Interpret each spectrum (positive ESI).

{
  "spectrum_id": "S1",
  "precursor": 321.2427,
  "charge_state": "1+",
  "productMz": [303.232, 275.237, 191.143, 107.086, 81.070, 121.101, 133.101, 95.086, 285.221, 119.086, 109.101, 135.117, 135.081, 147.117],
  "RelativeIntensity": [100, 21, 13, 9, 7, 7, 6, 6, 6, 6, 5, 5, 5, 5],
  "assignment": ["C20H31O2+ (H2O lost)", "C19H31O+ (CH2O2 lost)", "C13H19O+ (C7H14O2 lost)", "C8H11+", "C6H9+", "C9H13+", "", "C7H11+", "C20H29O+ (2 H2O lost)", "C9H11+", "C8H13+", "C10H15+ (C10H18O3 lost)", "C9H11O+ (C11H22O2 lost)", "C11H15+ (C9H18O3 lost)"]
}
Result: Tentatively 12,15-Epoxy-13,14-dimethyloctadeca-12,14,16-trienoic acid, CC=Cc1oc(CCCCCCCCCCC(=O)O)c(C)c1C or a related isomer (C20H32O3, [M+H]+). Confidence 0.57. It comes off at 620 s.
Possible structures for C20H32O3 [M+H]+ (probability): 12,15-Epoxy-13,14-dimethyloctadeca-12,14,16-trienoic acid, CC=Cc1oc(CCCCCCCCCCC(=O)O)c(C)c1C 0.57 | 6-Oxocativic acid, CC1=CC(=O)C2C(C)(C)CCCC2(C)C1CCC(C)CC(=O)O 0.06 | not listed 0.37

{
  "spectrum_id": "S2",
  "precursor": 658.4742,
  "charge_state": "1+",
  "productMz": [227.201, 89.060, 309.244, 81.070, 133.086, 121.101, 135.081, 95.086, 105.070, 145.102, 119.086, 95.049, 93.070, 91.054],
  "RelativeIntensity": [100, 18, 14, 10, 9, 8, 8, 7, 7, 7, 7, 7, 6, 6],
  "assignment": ["C14H27O2+", "C4H9O2+", "C19H33O3+", "C6H9+", "", "C9H13+", "C9H11O+", "C7H11+", "C8H9+", "", "C9H11+", "C6H7O+", "C7H9+", "C7H7+"]
}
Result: Ion formula probably C32H68NO12+. This spectrum alone may not be enough to confirm it. Confidence 0.69. It comes off at 626 s.
Possible structures for C32H64O12 [M+NH4]+ (probability): CCCCCCCCCCCC(=O)OCCOCCOCCOCCOCCOCCOCCOCCOCCOCCO 0.20 | not listed 0.80

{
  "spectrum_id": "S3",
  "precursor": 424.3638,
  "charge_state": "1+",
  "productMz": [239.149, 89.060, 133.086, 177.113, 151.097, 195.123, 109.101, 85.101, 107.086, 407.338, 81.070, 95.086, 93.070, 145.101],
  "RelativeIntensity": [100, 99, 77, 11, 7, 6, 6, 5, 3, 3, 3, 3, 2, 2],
  "assignment": ["C10H23O6+ (C12H27N lost)", "", "", "", "C6H15O4+", "C8H19O5+", "C8H13+", "C6H13+", "", "", "", "", "", ""]
}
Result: Tentatively Laureth-5, CCCCCCCCCCCCOCCOCCOCCOCCOCCO or a related isomer (C22H46O6, [M+NH4]+). Class: Organooxygen compounds. Confidence 0.70. It comes off at 632 s.
Possible structures for C22H46O6 [M+NH4]+ (probability): Laureth-5, CCCCCCCCCCCCOCCOCCOCCOCCOCCO 0.70 | not listed 0.30

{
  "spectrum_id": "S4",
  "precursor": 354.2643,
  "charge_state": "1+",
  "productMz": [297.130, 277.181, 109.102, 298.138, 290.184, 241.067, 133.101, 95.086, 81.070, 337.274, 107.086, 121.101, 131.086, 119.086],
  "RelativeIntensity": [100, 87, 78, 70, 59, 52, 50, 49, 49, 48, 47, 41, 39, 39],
  "assignment": ["", "C17H25O3+ (C3H11NO lost)", "C8H13+", "", "", "", "", "C7H11+", "C6H9+", "", "C8H11+", "C9H13+", "C10H11+", "C9H11+"]
}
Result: C20H36NO4+; most likely C20H32O4 as [M+NH4]+. No structure assigned. Confidence 0.82. It comes off at 635 s.

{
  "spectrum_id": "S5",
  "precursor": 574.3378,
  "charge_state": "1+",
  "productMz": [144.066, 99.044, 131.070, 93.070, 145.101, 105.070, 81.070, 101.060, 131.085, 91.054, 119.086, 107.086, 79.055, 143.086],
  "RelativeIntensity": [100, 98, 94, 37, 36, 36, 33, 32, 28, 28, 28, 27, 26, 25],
  "assignment": ["C6H10NO3+", "C5H7O2+", "C6H11O3+", "C7H9+", "", "C8H9+", "C6H9+", "C5H9O2+", "C10H11+", "C7H7+", "C9H11+", "C8H11+", "C6H7+", "C11H11+"]
}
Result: C32H48NO8+; most likely C32H47NO8 as [M+H]+. No structure assigned. Confidence 0.88. It comes off at 636 s.

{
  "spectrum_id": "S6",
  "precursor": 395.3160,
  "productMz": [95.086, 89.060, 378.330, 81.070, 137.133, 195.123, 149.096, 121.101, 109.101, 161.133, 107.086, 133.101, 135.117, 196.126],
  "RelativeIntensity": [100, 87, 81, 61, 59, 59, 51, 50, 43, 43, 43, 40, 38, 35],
  "assignment": ["C7H11+", "", "", "C6H9+", "C10H17+", "", "C10H13O+", "C9H13+", "C8H13+", "C12H17+", "C8H11+", "", "C10H15+", ""]
}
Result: C24H43O4+; most likely C24H42O4 as [M+H]+. No structure assigned. Confidence 0.83. It comes off at 647 s.

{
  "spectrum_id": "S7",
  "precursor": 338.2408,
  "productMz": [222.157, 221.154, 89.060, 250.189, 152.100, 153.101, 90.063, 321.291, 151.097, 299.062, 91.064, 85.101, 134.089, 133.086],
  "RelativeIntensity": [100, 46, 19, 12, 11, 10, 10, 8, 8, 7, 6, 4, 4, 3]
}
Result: The ion is C20H33O4+. What was isolated is the M+1 isotope of that ion. It comes off at 648 s.

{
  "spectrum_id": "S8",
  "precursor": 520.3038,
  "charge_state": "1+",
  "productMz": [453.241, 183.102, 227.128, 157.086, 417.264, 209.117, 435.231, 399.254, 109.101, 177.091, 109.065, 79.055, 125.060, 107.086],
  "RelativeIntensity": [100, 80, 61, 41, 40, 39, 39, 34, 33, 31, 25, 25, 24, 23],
  "assignment": ["C25H38ClO5+ (CH9NO2 lost)", "C10H15O3+", "C12H19O4+", "C8H13O3+", "", "C12H17O3+", "C25H36ClO4+ (CH11NO3 lost)", "C22H38ClNO3+•", "C8H13+", "C11H13O2+", "C7H9O+", "C6H7+", "C7H9O2+", "C8H11+"]
}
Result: Ion formula probably C26H47ClNO7+. Confidence 0.74. It comes off at 648 s.

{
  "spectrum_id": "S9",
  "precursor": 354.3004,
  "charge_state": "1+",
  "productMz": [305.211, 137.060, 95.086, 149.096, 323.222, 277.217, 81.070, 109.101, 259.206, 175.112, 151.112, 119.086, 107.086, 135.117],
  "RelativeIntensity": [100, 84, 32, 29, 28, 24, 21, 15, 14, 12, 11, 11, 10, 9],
  "assignment": ["", "C8H9O2+", "C7H11+", "C10H13O+", "", "C18H29O2+ (C3H11NO lost)", "C6H9+", "C8H13+", "C18H27O+ (C3H13NO2 lost)", "C12H15O+ (C9H25NO2 lost)", "C10H15O+", "C9H11+", "C8H11+", "C10H15+"]
}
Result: Ion formula probably C21H40NO3+. Confidence 0.66. It comes off at 653 s.
Possible structures for C21H36O3 [M+NH4]+ (probability): Pregnanetriol, CC(O)C1(O)CCC2C3CCC4CC(O)CCC4(C)C3CCC21C 0.11 | not listed 0.89

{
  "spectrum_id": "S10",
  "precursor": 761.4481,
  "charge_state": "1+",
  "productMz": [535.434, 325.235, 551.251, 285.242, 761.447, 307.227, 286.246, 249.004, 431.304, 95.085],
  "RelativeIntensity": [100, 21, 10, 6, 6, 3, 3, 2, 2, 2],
  "assignment": ["C31H60NaO5+", "C17H34NaO4+", "", "C17H33O3+", "C37H70NaO12S+ (precursor)", "", "", "", "", ""]
}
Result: Probably SQDG 28:0, C37H70O12S, as [M+Na]+. Confidence 0.73. It comes off at 784 s.

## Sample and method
Source given for the study: Ocean Environmental Samples
Mass spectrometer: Q Exactive
Sample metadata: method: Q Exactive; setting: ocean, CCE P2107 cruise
Project: 220420 CCEP2107JA EnvMetabOrbi
Repository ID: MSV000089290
